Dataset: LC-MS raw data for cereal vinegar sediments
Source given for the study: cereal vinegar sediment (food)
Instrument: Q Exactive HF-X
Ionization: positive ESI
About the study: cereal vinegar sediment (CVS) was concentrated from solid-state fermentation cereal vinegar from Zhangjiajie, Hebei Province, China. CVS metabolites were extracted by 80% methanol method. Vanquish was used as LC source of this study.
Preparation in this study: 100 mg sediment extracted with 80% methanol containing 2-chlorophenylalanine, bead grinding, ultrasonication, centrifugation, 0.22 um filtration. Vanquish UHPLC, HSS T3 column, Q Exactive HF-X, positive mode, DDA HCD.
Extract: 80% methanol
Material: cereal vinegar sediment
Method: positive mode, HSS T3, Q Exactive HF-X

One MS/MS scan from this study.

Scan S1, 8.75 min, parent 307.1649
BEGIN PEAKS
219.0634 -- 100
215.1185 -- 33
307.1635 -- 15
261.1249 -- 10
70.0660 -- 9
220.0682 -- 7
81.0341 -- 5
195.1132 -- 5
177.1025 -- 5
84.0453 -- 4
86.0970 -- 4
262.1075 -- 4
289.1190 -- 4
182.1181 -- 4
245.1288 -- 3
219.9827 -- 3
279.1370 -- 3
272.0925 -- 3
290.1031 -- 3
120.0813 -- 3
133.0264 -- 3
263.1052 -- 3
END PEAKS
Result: C16H23N2O4+; most likely C16H22N2O4 as [M+H]+. No structure assigned.
